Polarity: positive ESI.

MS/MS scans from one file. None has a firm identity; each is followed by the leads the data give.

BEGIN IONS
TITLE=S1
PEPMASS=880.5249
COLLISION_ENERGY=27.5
521.383 999 C31H53O6+
313.273 847 C19H37O3+
283.154 867 C15H23O5+
227.128 524 C12H19O4+
163.112 461 C11H15O+
145.101 168 C11H13+
135.117 320 C10H15+
95.086 280 C7H11+
93.070 168 C7H9+
81.070 143 C6H9+
END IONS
C43H78NO17+; most likely C43H74O17 as [M+NH4]+. No structure assigned. (p = 0.76)

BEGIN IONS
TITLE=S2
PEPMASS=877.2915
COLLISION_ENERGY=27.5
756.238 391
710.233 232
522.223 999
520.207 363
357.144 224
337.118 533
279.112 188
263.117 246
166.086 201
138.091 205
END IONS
Small ions: 138.091 C8H12NO+.

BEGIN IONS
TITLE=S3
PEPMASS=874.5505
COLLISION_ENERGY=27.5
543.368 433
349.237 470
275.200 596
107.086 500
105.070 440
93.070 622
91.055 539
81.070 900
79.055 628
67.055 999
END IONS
Small ions: 107.086 C8H11+, 105.070 C8H9+, 93.070 C7H9+, 91.055 C7H7+, 81.070 C6H9+.

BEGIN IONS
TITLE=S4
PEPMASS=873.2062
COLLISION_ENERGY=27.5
580.116 55
579.112 999 C29H23O13+
561.102 78 C29H21O12+
549.066 50 C27H17O13+
531.055 47 C27H15O12+
505.075 39
489.119 60 C27H21O9+
459.071 99 C25H15O9+
450.094 60
420.047 48
END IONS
Best ion formula, uncertain: C40H41O22+. (p = 0.61)

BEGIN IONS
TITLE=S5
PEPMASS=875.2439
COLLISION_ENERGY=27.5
435.092 37
303.049 999 C15H11O7+
137.023 32
133.049 50 C5H9O4+
115.039 72 C5H7O3+
97.029 81 C5H5O2+
87.045 33
85.029 132 C4H5O2+
71.050 54 C4H7O+
69.034 79 C4H5O+
END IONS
[M+H]+ of C37H46O24; a weak lead is CC1OC(OCC2OC(Oc3c(-c4ccc(O)c(O)c4)oc4cc(O)cc(O)c4c3=O)C(OC3OCC(O)(CO)C3O)C(O)C2O)C(O)C(OC2OCC(O)C(O)C2O)C1O or something close to it. Likely class: Flavonoids. (p = 0.51).
Structure candidates for C37H46O24 [M+H]+, most likely first: 0.19 CC1OC(OCC2OC(Oc3c(-c4ccc(O)c(O)c4)oc4cc(O)cc(O)c4c3=O)C(OC3OCC(O)(CO)C3O)C(O)C2O)C(O)C(OC2OCC(O)C(O)C2O)C1O | 0.81 other

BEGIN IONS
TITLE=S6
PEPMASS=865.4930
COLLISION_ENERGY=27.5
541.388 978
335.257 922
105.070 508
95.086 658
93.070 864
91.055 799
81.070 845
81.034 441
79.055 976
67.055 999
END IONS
Precursor loses C12H20O10 to 541.388. Small ions: 105.070 C8H9+, 95.086 C7H11+, 93.070 C7H9+, 91.055 C7H7+.

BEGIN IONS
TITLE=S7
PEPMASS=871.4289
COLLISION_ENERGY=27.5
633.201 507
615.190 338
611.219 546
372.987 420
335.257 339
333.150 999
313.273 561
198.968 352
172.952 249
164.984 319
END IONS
Unassigned.

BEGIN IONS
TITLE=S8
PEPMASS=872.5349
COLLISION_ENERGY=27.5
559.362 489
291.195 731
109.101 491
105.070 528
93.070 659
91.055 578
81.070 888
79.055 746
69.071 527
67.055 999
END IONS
Small ions: 109.101 C8H13+, 105.070 C8H9+, 93.070 C7H9+, 91.055 C7H7+.

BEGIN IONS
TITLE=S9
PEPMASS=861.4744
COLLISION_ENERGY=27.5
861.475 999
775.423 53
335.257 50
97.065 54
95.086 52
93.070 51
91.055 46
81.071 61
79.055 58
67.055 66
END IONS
Small ions: 97.065 C6H9O+, 95.086 C7H11+, 93.070 C7H9+.

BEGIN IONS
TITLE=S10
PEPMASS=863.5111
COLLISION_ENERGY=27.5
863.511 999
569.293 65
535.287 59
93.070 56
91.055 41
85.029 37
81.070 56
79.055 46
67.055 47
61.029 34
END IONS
Small ions: 93.070 C7H9+, 91.055 C7H7+, 85.029 C4H5O2+.

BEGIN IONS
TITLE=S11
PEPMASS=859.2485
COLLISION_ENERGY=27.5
287.055 999 C15H11O6+
153.018 27
133.049 44 C5H9O4+
129.055 24
115.039 61 C5H7O3+
97.029 81 C5H5O2+
87.045 36
85.029 117 C4H5O2+
71.050 44 C4H7O+
69.034 80 C4H5O+
END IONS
[M+H]+ of C37H46O23; a weak lead is CC1OC(OCC2OC(Oc3c(-c4ccc(O)cc4)oc4cc(O)cc(O)c4c3=O)C(OC3OCC(O)(CO)C3O)C(O)C2O)C(O)C(OC2OCC(O)C(O)C2O)C1O or something close to it. (p = 0.52)

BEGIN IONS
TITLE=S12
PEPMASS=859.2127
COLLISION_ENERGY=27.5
611.160 20
318.069 36
317.065 999 C16H13O7+
302.042 24
285.039 90 C15H9O6+
271.060 23
257.044 88 C14H9O5+
229.049 66 C13H9O4+
153.018 61 C7H5O4+
END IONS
Best ion formula, uncertain: C36H43O24+. Likely class: Flavonoids. (p = 0.79)

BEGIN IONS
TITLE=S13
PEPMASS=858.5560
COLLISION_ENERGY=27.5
333.242 400 C21H33O3+
259.206 462 C18H27O+
119.086 492 C9H11+
109.101 504 C8H13+
105.070 573 C8H9+
93.070 579 C7H9+
91.055 562 C7H7+
81.070 625 C6H9+
79.055 525 C6H7+
67.055 999 C5H7+
END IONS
Best ion formula, uncertain: C45H80NO14+. (p = 0.63)

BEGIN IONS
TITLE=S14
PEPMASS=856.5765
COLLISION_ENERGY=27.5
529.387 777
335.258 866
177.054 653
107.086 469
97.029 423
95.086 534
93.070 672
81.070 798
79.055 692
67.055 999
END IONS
Small ions: 107.086 C8H11+, 97.029 C5H5O2+, 95.086 C7H11+, 93.070 C7H9+.

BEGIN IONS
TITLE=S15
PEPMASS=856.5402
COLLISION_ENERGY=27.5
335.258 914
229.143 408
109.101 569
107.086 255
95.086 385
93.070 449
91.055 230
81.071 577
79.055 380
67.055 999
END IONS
Small ions: 109.101 C8H13+, 107.086 C8H11+, 95.086 C7H11+, 93.070 C7H9+, 91.055 C7H7+.

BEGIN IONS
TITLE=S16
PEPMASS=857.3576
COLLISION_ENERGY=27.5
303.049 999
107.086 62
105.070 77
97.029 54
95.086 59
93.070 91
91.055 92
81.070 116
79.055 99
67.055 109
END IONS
Small ions: 107.086 C8H11+, 105.070 C8H9+, 97.029 C5H5O2+, 95.086 C7H11+, 93.070 C7H9+, 91.055 C7H7+, 81.070 C6H9+.

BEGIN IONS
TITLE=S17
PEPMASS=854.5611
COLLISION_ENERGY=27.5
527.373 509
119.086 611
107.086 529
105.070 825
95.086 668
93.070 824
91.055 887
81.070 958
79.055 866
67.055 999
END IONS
Small ions: 119.086 C9H11+, 107.086 C8H11+, 105.070 C8H9+, 95.086 C7H11+, 93.070 C7H9+, 91.055 C7H7+, 81.070 C6H9+.

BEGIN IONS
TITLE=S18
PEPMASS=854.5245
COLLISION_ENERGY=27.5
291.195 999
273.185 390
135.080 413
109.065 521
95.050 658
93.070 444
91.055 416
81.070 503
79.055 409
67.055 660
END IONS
Small ions: 135.080 C9H11O+, 109.065 C7H9O+, 95.050 C6H7O+, 93.070 C7H9+, 91.055 C7H7+, 81.070 C6H9+.

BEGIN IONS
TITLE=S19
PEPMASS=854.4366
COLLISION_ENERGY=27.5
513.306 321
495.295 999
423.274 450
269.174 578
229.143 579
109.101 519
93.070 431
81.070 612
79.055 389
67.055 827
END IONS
Small ions: 109.101 C8H13+, 93.070 C7H9+, 81.070 C6H9+.

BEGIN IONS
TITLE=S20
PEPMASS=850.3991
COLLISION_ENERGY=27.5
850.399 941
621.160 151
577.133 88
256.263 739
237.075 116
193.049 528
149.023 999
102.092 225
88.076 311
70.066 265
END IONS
Small ions: 102.092 C5H12NO+, 88.076 C4H10NO+.

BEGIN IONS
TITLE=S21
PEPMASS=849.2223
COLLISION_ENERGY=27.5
688.173 96
687.169 999 C36H31O14+
657.122 36
477.082 40 C25H17O10+
451.103 32
450.095 58
436.078 77
418.068 69
345.096 34
178.063 32
END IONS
C42H41O19+; most likely C42H40O19 as [M+H]+. No structure assigned. (p = 0.78)

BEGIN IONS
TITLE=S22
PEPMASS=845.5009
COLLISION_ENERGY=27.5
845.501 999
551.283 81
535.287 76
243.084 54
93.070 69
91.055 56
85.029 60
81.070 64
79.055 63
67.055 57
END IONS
Small ions: 93.070 C7H9+, 91.055 C7H7+.

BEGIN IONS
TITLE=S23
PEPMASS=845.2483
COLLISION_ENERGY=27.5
346.100 41
345.096 999 C18H17O7+
330.073 185 C17H14O7+•
315.049 395 C16H11O7+
300.026 22
287.055 70 C15H11O6+
269.044 21
255.029 62
178.062 33
END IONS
Best ion formula, uncertain: C40H45O20+. (p = 0.79)

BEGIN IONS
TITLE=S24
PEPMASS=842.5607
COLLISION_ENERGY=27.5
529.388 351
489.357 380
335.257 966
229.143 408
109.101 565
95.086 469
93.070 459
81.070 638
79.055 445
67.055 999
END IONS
Small ions: 109.101 C8H13+, 95.086 C7H11+, 93.070 C7H9+.

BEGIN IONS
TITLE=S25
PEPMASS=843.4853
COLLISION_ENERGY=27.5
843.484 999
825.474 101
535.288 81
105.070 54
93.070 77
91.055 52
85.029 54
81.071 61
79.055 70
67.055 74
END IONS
Precursor loses H2O to 825.474. Small ions: 105.070 C8H9+, 93.070 C7H9+, 91.055 C7H7+, 85.029 C4H5O2+.

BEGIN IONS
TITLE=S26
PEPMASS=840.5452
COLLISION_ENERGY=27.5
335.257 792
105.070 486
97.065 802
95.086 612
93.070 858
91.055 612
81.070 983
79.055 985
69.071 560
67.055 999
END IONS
Small ions: 105.070 C8H9+, 97.065 C6H9O+, 95.086 C7H11+, 93.070 C7H9+, 91.055 C7H7+, 81.070 C6H9+.

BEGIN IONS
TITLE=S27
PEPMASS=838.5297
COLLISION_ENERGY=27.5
623.430 999
291.195 854 C18H27O3+
135.080 644 C9H11O+
109.065 875 C7H9O+
105.070 671 C8H9+
95.050 764 C6H7O+
93.070 649 C7H9+
91.055 747 C7H7+
79.055 640 C6H7+
67.055 981 C5H7+
END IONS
Best ion formula, uncertain: C45H76NO13+. (p = 0.56)

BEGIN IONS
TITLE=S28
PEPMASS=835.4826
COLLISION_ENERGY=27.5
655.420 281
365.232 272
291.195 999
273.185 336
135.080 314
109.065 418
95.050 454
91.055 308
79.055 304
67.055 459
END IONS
Precursor loses C6H12O6 to 655.420. Small ions: 135.080 C9H11O+, 109.065 C7H9O+, 95.050 C6H7O+, 91.055 C7H7+.

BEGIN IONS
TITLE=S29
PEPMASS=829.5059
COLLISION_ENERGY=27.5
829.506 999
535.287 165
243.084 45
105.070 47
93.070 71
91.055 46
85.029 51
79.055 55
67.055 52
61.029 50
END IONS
Small ions: 105.070 C8H9+, 93.070 C7H9+, 91.055 C7H7+.

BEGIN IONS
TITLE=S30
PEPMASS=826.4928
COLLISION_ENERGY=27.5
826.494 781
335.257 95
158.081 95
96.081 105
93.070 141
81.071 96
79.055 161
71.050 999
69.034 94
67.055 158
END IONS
Small ions: 158.081 C7H12NO3+, 96.081 C6H10N+, 93.070 C7H9+.
